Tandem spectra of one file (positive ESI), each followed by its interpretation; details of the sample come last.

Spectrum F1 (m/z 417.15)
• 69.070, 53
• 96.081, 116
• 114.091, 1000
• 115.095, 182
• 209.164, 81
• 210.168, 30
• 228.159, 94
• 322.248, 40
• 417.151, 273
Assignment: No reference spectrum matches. Formula: undetermined. Fragments with one fitting formula: 114.091 C6H12NO+, 96.081 C6H10N+, 69.070 C5H9+. tR 2.6 min.

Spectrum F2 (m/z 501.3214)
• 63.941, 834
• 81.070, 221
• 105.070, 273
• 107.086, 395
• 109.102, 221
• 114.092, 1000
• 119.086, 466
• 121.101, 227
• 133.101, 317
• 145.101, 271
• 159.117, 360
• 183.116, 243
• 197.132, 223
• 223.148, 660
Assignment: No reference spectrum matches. Formula: undetermined. Fragments with one fitting formula: 159.117 C12H15+, 145.101 C11H13+, 119.086 C9H11+, 114.092 C6H12NO+, 109.102 C8H13+, 107.086 C8H11+, 105.070 C8H9+, 81.070 C6H9+. tR 2.7 min.

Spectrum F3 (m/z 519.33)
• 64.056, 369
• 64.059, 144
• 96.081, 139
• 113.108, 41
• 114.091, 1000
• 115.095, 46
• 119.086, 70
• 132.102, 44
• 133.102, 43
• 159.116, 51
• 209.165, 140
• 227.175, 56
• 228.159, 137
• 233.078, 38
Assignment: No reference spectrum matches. Formula: undetermined. Fragments with one fitting formula: 119.086 C9H11+, 114.091 C6H12NO+, 96.081 C6H10N+. tR 2.7 min.

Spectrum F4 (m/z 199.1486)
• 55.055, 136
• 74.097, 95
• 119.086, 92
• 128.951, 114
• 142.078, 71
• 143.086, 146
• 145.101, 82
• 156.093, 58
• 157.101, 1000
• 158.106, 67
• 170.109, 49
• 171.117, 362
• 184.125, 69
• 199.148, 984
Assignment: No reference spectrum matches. Formula: undetermined. Fragments with one fitting formula: 171.117 C13H15+, 157.101 C12H13+, 145.101 C11H13+, 143.086 C11H11+, 119.086 C9H11+. tR 2.7 min.

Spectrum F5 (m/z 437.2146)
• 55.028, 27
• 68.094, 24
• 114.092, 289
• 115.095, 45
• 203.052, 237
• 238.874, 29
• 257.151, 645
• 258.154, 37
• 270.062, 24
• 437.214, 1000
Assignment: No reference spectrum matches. Formula: undetermined. Fragments with one fitting formula: 114.092 C6H12NO+. tR 2.7 min.

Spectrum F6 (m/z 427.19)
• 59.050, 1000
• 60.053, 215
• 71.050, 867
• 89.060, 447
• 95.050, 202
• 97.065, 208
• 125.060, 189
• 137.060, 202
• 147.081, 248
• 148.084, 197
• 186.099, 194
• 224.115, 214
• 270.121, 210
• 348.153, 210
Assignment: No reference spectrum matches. Formula: undetermined. Fragments with one fitting formula: 125.060 C7H9O2+, 97.065 C6H9O+, 95.050 C6H7O+, 89.060 C4H9O2+, 71.050 C4H7O+. tR 2.8 min.

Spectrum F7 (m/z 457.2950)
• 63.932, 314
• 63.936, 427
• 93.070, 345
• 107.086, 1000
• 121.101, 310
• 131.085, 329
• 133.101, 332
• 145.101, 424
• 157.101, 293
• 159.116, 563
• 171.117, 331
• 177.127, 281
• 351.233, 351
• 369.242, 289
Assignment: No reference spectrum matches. Formula: undetermined. Fragments with one fitting formula: 171.117 C13H15+, 145.101 C11H13+, 131.085 C10H11+, 107.086 C8H11+, 93.070 C7H9+. tR 2.8 min.

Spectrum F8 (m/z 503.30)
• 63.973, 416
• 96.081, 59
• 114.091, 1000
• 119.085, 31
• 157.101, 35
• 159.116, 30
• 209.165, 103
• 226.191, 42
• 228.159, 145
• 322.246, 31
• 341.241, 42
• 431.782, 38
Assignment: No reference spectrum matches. Formula: undetermined. Fragments with one fitting formula: 114.091 C6H12NO+, 96.081 C6H10N+. tR 2.8 min.

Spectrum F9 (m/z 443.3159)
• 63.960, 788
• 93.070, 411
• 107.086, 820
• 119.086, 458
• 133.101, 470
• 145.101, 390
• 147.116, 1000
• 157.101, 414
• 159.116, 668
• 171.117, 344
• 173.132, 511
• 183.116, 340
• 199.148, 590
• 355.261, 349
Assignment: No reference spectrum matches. Formula: undetermined. Fragments with one fitting formula: 157.101 C12H13+, 119.086 C9H11+, 107.086 C8H11+, 93.070 C7H9+. tR 3.1 min.

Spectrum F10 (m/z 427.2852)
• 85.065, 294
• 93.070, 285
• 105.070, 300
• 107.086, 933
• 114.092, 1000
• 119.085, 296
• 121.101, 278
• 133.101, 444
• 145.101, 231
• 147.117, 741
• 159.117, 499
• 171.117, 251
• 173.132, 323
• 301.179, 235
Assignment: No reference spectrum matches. Formula: undetermined. Fragments with one fitting formula: 159.117 C12H15+, 147.117 C11H15+, 145.101 C11H13+, 119.085 C9H11+, 114.092 C6H12NO+, 107.086 C8H11+, 105.070 C8H9+, 93.070 C7H9+, 85.065 C5H9O+. tR 3.4 min.

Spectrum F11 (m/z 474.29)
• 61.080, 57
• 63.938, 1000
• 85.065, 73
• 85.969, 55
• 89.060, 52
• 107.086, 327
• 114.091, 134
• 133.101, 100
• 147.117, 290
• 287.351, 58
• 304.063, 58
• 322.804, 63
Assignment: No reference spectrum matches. Formula: undetermined. Fragments with one fitting formula: 147.117 C11H15+, 114.091 C6H12NO+, 107.086 C8H11+, 85.065 C5H9O+. tR 3.4 min.

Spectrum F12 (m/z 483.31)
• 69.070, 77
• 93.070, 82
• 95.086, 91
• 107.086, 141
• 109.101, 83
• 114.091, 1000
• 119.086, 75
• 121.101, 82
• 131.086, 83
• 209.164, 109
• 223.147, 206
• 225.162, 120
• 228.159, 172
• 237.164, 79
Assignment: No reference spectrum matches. Formula: undetermined. Fragments with one fitting formula: 131.086 C10H11+, 119.086 C9H11+, 114.091 C6H12NO+, 109.101 C8H13+, 107.086 C8H11+, 95.086 C7H11+, 93.070 C7H9+, 69.070 C5H9+. tR 3.4 min.

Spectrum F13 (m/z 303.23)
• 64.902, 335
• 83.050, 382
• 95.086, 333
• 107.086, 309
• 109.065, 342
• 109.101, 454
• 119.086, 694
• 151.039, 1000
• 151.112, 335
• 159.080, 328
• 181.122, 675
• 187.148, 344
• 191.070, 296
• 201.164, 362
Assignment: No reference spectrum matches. Formula: undetermined. Fragments with one fitting formula: 151.112 C10H15O+, 119.086 C9H11+, 109.101 C8H13+, 109.065 C7H9O+, 107.086 C8H11+, 95.086 C7H11+, 83.050 C5H7O+. tR 3.4 min.

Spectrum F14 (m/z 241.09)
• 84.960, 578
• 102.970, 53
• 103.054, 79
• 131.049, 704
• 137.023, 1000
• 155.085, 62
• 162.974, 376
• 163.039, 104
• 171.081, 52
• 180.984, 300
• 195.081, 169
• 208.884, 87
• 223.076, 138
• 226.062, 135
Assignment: Probably not a sample metabolite as such: calcium adduct ion, CaC14H17O+. tR 3.5 min.

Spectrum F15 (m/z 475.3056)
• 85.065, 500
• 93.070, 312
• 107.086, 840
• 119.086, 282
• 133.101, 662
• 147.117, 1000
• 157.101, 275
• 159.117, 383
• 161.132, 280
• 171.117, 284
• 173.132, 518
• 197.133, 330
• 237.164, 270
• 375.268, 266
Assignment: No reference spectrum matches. Formula: undetermined. Fragments with one fitting formula: 171.117 C13H15+, 161.132 C12H17+, 159.117 C12H15+, 157.101 C12H13+, 119.086 C9H11+, 107.086 C8H11+, 93.070 C7H9+, 85.065 C5H9O+. tR 3.5 min.

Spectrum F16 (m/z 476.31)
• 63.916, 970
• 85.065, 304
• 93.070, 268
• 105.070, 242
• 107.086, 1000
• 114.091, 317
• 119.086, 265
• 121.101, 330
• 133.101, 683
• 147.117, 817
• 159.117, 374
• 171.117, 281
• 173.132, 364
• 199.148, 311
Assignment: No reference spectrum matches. Formula: undetermined. Fragments with one fitting formula: 171.117 C13H15+, 159.117 C12H15+, 147.117 C11H15+, 119.086 C9H11+, 114.091 C6H12NO+, 107.086 C8H11+, 105.070 C8H9+, 93.070 C7H9+, 85.065 C5H9O+. tR 3.5 min.

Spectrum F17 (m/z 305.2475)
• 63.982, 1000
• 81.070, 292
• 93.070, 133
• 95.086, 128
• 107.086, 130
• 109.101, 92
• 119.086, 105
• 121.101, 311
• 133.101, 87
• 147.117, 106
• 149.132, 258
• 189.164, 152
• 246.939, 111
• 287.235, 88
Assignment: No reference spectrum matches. Formula: undetermined. Fragments with one fitting formula: 149.132 C11H17+, 147.117 C11H15+, 119.086 C9H11+, 109.101 C8H13+, 107.086 C8H11+, 95.086 C7H11+, 93.070 C7H9+, 81.070 C6H9+. tR 3.7 min.

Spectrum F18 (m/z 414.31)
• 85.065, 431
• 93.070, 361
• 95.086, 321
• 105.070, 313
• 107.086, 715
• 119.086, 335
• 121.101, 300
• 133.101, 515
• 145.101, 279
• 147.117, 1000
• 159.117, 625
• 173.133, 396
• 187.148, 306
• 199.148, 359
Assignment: Tentative composition C27H41O3+. The selected precursor is its M+1 isotope peak. tR 3.7 min.

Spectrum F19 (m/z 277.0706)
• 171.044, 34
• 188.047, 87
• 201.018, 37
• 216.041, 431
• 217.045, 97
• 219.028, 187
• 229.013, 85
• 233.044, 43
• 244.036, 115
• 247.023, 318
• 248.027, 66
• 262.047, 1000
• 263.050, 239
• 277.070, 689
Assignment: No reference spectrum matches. Formula: undetermined. tR 3.9 min.

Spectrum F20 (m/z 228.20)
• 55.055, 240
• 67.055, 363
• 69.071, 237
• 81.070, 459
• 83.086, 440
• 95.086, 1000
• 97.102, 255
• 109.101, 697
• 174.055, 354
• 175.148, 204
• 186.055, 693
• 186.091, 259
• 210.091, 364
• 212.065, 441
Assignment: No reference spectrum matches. Formula: undetermined. tR 3.9 min.

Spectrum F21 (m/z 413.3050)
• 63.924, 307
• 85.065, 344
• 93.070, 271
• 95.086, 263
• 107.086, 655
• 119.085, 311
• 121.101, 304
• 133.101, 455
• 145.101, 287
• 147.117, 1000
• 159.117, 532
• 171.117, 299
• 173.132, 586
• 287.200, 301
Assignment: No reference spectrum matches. Formula: undetermined. Fragments with one fitting formula: 147.117 C11H15+, 145.101 C11H13+, 119.085 C9H11+, 107.086 C8H11+, 95.086 C7H11+, 93.070 C7H9+, 85.065 C5H9O+. tR 3.9 min.

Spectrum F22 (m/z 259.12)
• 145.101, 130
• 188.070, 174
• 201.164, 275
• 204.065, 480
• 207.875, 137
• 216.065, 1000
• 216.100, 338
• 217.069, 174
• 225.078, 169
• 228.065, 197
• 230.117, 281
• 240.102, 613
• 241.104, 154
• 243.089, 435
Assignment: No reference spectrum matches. Formula: undetermined. tR 4.1 min.

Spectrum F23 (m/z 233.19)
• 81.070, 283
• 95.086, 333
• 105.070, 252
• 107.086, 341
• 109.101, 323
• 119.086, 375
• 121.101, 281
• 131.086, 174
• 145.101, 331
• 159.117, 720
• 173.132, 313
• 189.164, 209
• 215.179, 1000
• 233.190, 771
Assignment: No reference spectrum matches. Formula: undetermined. Fragments with one fitting formula: 159.117 C12H15+, 145.101 C11H13+, 131.086 C10H11+, 119.086 C9H11+, 109.101 C8H13+, 107.086 C8H11+, 105.070 C8H9+, 95.086 C7H11+, 81.070 C6H9+. tR 4.2 min.

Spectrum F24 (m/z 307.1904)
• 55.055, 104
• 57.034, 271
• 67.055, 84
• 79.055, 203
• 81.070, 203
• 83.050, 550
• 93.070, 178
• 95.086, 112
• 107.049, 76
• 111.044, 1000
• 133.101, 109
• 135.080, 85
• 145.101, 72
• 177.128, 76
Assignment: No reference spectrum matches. Formula: undetermined. Fragments with one fitting formula: 135.080 C9H11O+, 111.044 C6H7O2+, 107.049 C7H7O+, 95.086 C7H11+, 93.070 C7H9+, 83.050 C5H7O+, 81.070 C6H9+, 79.055 C6H7+, 67.055 C5H7+, 55.055 C4H7+. tR 4.5 min.

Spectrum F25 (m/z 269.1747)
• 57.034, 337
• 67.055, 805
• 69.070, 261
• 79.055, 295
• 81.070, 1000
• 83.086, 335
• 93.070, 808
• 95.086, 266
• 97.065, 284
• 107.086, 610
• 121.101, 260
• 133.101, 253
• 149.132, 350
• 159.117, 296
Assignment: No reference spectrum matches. Formula: undetermined. Fragments with one fitting formula: 107.086 C8H11+, 97.065 C6H9O+, 95.086 C7H11+, 93.070 C7H9+, 83.086 C6H11+, 81.070 C6H9+, 79.055 C6H7+, 69.070 C5H9+, 67.055 C5H7+. tR 4.6 min.

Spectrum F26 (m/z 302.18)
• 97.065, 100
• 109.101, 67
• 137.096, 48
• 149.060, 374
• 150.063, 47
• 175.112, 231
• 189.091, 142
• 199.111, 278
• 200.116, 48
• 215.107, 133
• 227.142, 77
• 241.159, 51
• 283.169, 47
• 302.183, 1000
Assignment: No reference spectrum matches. Formula: undetermined. Fragments with one fitting formula: 137.096 C9H13O+, 109.101 C8H13+, 97.065 C6H9O+. tR 4.7 min.

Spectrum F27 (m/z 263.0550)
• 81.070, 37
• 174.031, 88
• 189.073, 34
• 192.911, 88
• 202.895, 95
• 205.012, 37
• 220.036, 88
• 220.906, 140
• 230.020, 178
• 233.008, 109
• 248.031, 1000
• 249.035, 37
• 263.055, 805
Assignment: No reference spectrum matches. Formula: undetermined. tR 4.8 min.

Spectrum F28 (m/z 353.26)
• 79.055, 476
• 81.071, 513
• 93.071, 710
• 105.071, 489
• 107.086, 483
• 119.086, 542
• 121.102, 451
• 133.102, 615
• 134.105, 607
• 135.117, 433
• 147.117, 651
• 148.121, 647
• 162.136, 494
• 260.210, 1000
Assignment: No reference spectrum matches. Formula: undetermined. Fragments with one fitting formula: 147.117 C11H15+, 135.117 C10H15+, 119.086 C9H11+, 105.071 C8H9+. tR 5.0 min.

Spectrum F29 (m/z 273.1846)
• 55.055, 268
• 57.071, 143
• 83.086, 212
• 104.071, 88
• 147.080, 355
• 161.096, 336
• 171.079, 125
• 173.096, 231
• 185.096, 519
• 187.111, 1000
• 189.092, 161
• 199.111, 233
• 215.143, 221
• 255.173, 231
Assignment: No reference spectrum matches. Formula: undetermined. Fragments with one fitting formula: 147.080 C10H11O+, 83.086 C6H11+. tR 5.0 min.

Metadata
Source: Euphorbiaceae
Acquired on: Q-Exactive Plus
Preparation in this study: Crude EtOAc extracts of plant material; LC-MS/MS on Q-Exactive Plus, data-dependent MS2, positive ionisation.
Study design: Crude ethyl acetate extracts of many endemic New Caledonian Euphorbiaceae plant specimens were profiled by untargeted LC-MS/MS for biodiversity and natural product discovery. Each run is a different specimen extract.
Extract: ethyl acetate
Setting: New Caledonia
Material: plant crude extract
Method: Q-Exactive Plus, ddMS2, positive mode
Project: New Caledonian Euphorbiaceae part2
